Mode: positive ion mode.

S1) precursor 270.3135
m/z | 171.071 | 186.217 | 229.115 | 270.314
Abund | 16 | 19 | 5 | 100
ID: Composition C18H40N+; not identified further. This scan alone may not settle the call. Retention 246 s.

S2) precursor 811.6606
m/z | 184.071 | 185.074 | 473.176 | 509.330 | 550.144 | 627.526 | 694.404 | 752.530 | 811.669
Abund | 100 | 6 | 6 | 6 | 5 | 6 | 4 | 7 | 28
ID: Tentatively the lipid SM 42:3;O2 (C47H91N2O6P, [M+H]+). Retention 301 s.

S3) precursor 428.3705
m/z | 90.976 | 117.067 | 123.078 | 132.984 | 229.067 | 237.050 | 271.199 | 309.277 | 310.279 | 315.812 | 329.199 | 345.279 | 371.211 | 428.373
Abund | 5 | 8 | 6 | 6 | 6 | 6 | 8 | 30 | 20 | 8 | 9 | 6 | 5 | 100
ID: Composition C25H50NO4+; not identified further. This scan alone may not settle the call. Retention 278 s.

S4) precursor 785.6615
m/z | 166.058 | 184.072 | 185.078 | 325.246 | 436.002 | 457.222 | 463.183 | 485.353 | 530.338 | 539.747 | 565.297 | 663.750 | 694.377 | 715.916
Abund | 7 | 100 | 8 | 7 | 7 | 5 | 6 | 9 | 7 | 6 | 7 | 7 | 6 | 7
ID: Tentatively the lipid SM 40:2;O2 (C45H89N2O6P, [M+H]+). This scan alone may not settle the call. Retention 290 s.

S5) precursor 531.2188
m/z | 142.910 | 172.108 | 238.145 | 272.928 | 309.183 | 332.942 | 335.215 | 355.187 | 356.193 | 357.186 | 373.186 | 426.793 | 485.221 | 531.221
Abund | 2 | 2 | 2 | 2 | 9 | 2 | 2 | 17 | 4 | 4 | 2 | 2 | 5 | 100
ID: Precursor loses C6H8O6 to 355.187. Tentative composition C26H36NaO10+. Retention 229 s.

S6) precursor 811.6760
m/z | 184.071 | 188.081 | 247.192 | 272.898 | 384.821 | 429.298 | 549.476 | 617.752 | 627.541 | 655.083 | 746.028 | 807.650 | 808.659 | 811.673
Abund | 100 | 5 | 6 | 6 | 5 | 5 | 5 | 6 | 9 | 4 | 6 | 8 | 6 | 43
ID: Probably SM 42:3;O2, C47H91N2O6P, as [M+H]+. This scan alone may not settle the call. Retention 298 s.

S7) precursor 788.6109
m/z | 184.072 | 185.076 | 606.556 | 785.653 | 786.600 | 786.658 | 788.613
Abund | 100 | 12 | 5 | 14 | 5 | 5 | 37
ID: Probably PC 36:1, C44H86NO8P, as [M+H]+. Retention 300 s.

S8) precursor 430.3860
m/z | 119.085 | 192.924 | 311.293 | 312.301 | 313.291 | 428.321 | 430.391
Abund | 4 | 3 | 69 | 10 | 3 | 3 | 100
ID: Tentative composition C25H52NO4+. This scan alone may not settle the call. Retention 297 s.

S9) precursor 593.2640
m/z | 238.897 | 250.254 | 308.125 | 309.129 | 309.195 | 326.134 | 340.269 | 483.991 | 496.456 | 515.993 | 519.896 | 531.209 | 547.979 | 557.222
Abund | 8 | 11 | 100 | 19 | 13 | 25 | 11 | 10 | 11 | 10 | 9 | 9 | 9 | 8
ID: Composition C34H38N2NaO6+; not identified further. This scan alone may not settle the call. Retention 235 s.

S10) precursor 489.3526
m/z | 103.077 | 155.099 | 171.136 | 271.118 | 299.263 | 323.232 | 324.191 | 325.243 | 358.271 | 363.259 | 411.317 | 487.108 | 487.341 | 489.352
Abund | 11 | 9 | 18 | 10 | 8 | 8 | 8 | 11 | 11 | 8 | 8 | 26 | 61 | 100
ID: Tentative composition C30H49O5+. This scan alone may not settle the call. Retention 305 s.

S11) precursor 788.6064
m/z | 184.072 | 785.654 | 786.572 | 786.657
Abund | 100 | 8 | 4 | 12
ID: Probably PC 36:1, C44H86NO8P, as [M+H]+. Retention 293 s.

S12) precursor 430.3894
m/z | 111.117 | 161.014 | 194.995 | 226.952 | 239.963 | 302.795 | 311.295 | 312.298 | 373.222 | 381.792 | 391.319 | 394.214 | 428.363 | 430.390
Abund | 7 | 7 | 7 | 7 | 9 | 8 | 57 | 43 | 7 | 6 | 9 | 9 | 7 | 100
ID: Tentative composition C25H52NO4+. This scan alone may not settle the call. Retention 298 s.

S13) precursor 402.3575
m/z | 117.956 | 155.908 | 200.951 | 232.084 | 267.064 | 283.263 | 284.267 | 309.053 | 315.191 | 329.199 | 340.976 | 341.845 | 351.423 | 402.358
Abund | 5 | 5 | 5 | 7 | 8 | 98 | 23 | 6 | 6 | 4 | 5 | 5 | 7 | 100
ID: [M]+ of C23H48NO4; a weak lead is 2-hexadecanoyloxyethyl-bis(2-hydroxyethyl)-methylazanium, CCCCCCCCCCCCCCCC(=O)OCC[N+](C)(CCO)CCO or something close to it. This scan alone may not settle the call. Retention 273 s.
Structure candidates, most likely first: 2-hexadecanoyloxyethyl-bis(2-hydroxyethyl)-methylazanium, CCCCCCCCCCCCCCCC(=O)OCC[N+](C)(CCO)CCO as [M]+ (0.64) | 2-[2-[2-(methylamino)ethoxy]ethoxy]ethyl hexadecanoate, CCCCCCCCCCCCCCCC(=O)OCCOCCOCCNC as [M+H]+ (0.03) | other (0.33)

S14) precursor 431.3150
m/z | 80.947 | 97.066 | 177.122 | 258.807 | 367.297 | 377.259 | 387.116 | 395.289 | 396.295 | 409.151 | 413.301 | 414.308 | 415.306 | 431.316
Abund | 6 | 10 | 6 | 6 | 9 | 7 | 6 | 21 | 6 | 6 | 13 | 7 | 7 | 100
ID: Precursor loses H2O to 413.301, 2 H2O to 395.289, CH2O2 + H2O to 367.297. Tentative composition C27H43O4+. Retention 263 s.

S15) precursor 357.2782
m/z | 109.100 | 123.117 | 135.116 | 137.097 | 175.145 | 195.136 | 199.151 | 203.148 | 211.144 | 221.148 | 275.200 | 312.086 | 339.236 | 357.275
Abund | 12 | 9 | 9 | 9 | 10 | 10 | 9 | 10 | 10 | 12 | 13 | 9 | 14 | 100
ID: Tentative composition C24H37O2+. Retention 249 s.

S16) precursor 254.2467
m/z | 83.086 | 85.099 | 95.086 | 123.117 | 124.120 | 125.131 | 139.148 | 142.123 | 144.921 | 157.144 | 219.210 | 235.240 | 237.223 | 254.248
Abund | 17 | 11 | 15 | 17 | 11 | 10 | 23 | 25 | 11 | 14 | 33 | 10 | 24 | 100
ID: Precursor loses H2O + NH3 to 219.210. Tentative composition C16H32NO+. Retention 291 s.

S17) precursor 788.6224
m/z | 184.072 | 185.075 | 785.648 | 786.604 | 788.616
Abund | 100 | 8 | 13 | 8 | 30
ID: Ion C44H87NO8P+, likely [M+H]+ of C44H86NO8P; structure open. This scan alone may not settle the call. Retention 312 s.

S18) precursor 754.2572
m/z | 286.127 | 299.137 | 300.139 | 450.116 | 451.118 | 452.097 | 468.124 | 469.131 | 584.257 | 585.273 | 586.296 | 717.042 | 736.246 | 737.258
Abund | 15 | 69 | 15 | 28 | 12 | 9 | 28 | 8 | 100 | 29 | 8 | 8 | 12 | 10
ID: Precursor loses H2O to 736.246. Formula candidates: C34H44NO18+ (score 0.53, explains 89%). Top candidate: [M+H]+ of C34H43NO18. Retention 237 s.

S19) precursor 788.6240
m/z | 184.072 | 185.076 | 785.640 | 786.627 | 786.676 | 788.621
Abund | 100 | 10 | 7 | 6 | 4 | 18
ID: Ion C44H87NO8P+, likely [M+H]+ of C44H86NO8P; structure open. Class: Glycerophospholipids. This scan alone may not settle the call. Retention 308 s.

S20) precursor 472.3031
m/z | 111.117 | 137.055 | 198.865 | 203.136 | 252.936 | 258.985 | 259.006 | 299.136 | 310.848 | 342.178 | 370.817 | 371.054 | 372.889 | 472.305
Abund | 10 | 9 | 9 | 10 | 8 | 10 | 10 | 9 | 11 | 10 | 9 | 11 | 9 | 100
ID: Composition C26H43NNaO5+; not identified further. Another ion of the same compound would help confirm this. Retention 228 s.

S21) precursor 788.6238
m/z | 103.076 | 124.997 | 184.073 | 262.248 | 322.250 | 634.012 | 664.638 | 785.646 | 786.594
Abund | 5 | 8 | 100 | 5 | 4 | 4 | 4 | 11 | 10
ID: Ion C44H87NO8P+, likely [M+H]+ of C44H86NO8P; structure open. Class: Glycerophospholipids. This scan alone may not settle the call. Retention 289 s.

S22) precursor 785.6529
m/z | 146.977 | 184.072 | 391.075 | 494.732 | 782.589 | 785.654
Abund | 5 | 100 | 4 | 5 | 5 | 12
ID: Probably SM 40:2;O2, C45H89N2O6P, as [M+H]+. This scan alone may not settle the call. Retention 299 s.

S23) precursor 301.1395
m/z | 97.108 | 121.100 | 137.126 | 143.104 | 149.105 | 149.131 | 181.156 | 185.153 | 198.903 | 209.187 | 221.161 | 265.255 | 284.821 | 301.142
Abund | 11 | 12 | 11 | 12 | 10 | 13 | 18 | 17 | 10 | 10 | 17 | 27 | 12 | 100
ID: Tentative composition C16H22NaO4+. This scan alone may not settle the call. Retention 283 s.

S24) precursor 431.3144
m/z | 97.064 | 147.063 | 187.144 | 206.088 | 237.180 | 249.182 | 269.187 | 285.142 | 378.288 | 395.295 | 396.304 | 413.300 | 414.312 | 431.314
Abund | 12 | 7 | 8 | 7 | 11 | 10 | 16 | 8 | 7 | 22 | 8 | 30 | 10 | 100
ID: Precursor loses H2O to 413.300, 2 H2O to 395.295. Tentative composition C27H43O4+. Retention 265 s.

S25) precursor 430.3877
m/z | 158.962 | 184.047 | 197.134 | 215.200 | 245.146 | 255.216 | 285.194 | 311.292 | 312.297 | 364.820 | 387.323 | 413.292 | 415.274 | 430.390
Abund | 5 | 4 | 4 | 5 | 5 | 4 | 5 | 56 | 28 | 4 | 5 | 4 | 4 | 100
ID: Tentative composition C25H52NO4+. Retention 295 s.

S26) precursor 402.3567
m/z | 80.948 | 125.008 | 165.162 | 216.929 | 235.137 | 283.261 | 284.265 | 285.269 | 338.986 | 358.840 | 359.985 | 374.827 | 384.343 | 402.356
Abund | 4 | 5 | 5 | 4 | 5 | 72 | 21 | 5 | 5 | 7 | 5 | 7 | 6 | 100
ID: [M]+ of C23H48NO4; a weak lead is 2-hexadecanoyloxyethyl-bis(2-hydroxyethyl)-methylazanium, CCCCCCCCCCCCCCCC(=O)OCC[N+](C)(CCO)CCO or something close to it. This scan alone may not settle the call. Retention 274 s.
Structure candidates, most likely first: 2-hexadecanoyloxyethyl-bis(2-hydroxyethyl)-methylazanium, CCCCCCCCCCCCCCCC(=O)OCC[N+](C)(CCO)CCO as [M]+ (0.64) | 2-[2-[2-(methylamino)ethoxy]ethoxy]ethyl hexadecanoate, CCCCCCCCCCCCCCCC(=O)OCCOCCOCCNC as [M+H]+ (0.03) | other (0.33)

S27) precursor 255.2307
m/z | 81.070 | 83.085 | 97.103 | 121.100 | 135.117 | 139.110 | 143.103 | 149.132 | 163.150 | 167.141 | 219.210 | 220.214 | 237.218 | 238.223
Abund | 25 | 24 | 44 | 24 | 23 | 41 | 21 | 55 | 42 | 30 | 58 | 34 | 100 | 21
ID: Precursor loses H2O to 237.218, 2 H2O to 219.210. Composition C16H31O2+; not identified further. Much of the strong signal is not assigned to this ion. Retention 311 s.

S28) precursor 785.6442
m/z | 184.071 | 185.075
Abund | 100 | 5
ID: Tentatively the lipid SM 40:2;O2 (C45H89N2O6P, [M+H]+). This scan alone may not settle the call. Retention 307 s.

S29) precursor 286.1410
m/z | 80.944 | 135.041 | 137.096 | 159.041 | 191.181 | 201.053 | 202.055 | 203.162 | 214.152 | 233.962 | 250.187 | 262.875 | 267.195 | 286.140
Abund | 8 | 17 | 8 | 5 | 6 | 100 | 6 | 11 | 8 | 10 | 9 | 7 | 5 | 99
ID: Tentative composition C17H20NO3+. Class: Benzodioxoles. Retention 234 s.

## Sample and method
Source: Homo sapiens
Acquired on: maXis
Project: DrugMetabolism
